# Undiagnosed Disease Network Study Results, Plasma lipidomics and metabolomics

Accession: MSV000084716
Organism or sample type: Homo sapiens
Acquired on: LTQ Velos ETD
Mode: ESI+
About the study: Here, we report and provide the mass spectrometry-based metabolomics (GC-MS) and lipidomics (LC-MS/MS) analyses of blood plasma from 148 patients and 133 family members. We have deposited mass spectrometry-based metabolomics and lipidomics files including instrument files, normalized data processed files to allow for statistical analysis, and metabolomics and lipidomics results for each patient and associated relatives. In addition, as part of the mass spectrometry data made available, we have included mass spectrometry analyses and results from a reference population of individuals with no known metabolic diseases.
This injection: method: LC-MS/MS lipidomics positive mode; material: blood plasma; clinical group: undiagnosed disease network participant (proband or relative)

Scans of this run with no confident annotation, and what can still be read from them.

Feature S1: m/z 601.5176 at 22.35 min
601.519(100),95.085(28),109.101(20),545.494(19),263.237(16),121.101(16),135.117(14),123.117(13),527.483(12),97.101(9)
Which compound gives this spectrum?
Tentative composition C39H69O4+.
Annotated peaks: 95.085 C7H11+; 97.101 C7H13+; 109.101 C8H13+; 121.101 C9H13+; 123.117 C9H15+; 135.117 C10H15+; 263.237 C18H31O+; 527.483 C36H63O2+; 545.494 C36H65O3+; 601.519 C39H69O4+ precursor

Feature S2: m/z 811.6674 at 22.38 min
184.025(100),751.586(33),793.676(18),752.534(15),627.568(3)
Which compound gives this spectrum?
Tentative composition C47H92N2O6P+. A better scan would help confirm this.

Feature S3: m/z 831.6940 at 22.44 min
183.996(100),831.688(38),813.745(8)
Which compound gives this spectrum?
Tentative composition C47H96N2O7P+. A better scan would help confirm this.

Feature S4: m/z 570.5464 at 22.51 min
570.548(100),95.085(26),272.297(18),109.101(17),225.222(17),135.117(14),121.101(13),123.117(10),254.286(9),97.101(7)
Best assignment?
Tentative composition C35H72NO4+. A better scan would help confirm this.
Annotated peaks: 95.085 C7H11+; 97.101 C7H13+; 109.101 C8H13+; 121.101 C9H13+; 123.117 C9H15+; 135.117 C10H15+; 225.222 C15H29O+; 570.548 C35H72NO4+ precursor

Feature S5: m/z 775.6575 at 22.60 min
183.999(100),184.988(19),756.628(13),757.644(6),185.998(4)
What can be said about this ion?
Tentative composition C44H90N2O6P+. The selected precursor is its M+2 isotope peak.

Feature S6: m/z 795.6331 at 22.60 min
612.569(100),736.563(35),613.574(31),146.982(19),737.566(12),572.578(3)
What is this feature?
Ion C44H89N2NaO6P+, likely [M+Na]+ of C44H89N2O6P; structure open.
Annotated peaks: 146.982 C2H5NaO4P+; 736.563 C41H80NNaO6P+

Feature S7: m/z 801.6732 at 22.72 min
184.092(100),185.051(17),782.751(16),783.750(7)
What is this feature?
Tentative composition C46H92N2O6P+. The selected precursor is its M+2 isotope peak.

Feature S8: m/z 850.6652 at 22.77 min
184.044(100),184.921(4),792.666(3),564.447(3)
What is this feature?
Tentative composition C50H93NO7P+. A better scan would help confirm this.

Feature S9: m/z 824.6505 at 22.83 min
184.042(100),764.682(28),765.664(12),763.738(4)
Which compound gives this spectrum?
Tentative composition C48H91NO7P+. A better scan would help confirm this. Much of the strong signal is not assigned to this ion.

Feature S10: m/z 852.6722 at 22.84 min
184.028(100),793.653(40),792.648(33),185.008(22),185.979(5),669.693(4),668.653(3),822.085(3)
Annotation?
Tentative composition C50H93NO7P+. The selected precursor is its M+2 isotope peak.

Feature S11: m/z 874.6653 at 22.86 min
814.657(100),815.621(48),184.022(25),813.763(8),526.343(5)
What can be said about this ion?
Tentative composition C52H93NO7P+. A better scan would help confirm this.

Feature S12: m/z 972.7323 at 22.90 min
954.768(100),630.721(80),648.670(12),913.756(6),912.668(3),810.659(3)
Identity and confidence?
Tentative composition C54H102NO13+. A better scan would help confirm this.

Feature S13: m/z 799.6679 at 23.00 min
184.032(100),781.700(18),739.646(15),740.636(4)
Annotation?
Tentative composition C46H92N2O6P+. A better scan would help confirm this.

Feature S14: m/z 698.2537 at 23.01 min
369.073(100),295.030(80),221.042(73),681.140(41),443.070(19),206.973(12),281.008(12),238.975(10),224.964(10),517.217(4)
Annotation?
Likely siloxane background ion. A better scan would help confirm this.

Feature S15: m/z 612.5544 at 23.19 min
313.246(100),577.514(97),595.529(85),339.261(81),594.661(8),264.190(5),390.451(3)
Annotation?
Tentative composition C37H74NO5+. A better scan would help confirm this.

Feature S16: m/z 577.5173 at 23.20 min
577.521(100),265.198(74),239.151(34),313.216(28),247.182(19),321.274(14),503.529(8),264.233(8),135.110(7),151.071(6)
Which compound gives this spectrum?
The ion is C37H69O4+. A better scan would help confirm this. Much of the strong signal is not assigned to this ion.

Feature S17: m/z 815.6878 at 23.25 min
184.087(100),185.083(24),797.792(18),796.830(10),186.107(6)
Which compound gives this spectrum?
Tentatively the lipid SM 42:2;O2 (C47H93N2O6P, [M+H]+). The selected precursor is its M+2 isotope peak.

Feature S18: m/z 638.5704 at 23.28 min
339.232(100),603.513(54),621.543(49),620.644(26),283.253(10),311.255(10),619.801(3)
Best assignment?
The ion is C39H76NO5+. A better scan would help confirm this.

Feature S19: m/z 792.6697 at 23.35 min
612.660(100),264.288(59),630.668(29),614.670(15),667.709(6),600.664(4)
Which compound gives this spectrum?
Probably HexCer 42:2;O2, C48H91NO8, as [M+H-H2O]+. A better scan would help confirm this.

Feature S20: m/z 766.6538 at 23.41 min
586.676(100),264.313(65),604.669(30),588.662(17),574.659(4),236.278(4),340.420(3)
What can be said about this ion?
The ion is C46H88NO7+. A better scan would help confirm this. Much of the strong signal is not assigned to this ion.

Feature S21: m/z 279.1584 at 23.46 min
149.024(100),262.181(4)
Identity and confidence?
Ion C16H23O4+, likely [M+H]+ of C16H22O4; structure open. Likely class: Benzene and substituted derivatives.
Annotated peaks: 149.024 C8H5O3+
Possible structures for C16H22O4 [M+H]+ (probability): 0.27 Dibutyl phthalate, CCCCOC(=O)c1ccccc1C(=O)OCCCC; 0.06 Octyl hydrogen phthalate, CCCCCCCCOC(=O)c1ccccc1C(=O)O; 0.06 Diisobutyl phthalate, CC(C)COC(=O)c1ccccc1C(=O)OCC(C)C; 0.61 not listed

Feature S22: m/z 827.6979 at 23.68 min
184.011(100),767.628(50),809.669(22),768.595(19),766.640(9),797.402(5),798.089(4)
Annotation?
Tentative composition C48H96N2O6P+. A better scan would help confirm this.

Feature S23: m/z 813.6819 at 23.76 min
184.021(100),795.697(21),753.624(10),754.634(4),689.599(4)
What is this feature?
Tentative composition C47H94N2O6P+. A better scan would help confirm this. Much of the strong signal is not assigned to this ion.

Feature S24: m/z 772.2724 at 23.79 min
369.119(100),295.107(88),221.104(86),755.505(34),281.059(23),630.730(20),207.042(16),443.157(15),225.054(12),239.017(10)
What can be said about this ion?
Likely siloxane background ion. A better scan would help confirm this.

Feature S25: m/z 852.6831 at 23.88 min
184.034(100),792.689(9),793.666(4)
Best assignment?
Tentative composition C50H95NO7P+. A better scan would help confirm this. Much of the strong signal is not assigned to this ion.

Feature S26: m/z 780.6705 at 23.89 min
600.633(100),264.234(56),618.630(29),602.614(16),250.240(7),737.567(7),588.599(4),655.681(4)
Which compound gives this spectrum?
The ion is C47H90NO7+. A better scan would help confirm this.

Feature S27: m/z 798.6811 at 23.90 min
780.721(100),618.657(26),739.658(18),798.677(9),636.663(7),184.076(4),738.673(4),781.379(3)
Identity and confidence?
The ion is C47H92NO8+. A better scan would help confirm this. Much of the strong signal is not assigned to this ion.

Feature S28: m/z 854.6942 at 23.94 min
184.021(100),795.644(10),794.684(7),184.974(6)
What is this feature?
Tentative composition C50H97NO7P+. A better scan would help confirm this. Much of the strong signal is not assigned to this ion.

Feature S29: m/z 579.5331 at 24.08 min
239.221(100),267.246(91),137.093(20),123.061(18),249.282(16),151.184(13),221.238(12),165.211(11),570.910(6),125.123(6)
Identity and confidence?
The ion is C37H71O4+. A better scan would help confirm this.

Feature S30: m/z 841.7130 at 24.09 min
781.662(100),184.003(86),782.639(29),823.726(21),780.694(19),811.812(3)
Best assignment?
Tentative composition C49H98N2O6P+. A better scan would help confirm this.

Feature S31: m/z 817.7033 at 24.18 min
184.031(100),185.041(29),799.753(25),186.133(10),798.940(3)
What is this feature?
Tentatively the lipid SM 42:1;O2 (C47H95N2O6P, [M+H]+). The selected precursor is its M+2 isotope peak.

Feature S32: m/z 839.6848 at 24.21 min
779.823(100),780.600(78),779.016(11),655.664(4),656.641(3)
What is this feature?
Tentative composition C47H95N2NaO6P+. The selected precursor is its M+2 isotope peak.

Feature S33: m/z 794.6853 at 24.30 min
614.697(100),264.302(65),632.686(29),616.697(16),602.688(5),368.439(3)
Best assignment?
The ion is C48H92NO7+. A better scan would help confirm this.

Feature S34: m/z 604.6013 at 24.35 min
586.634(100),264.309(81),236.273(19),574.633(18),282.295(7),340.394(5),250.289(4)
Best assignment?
Tentative composition C40H78NO2+. A better scan would help confirm this. Much of the strong signal is not assigned to this ion.
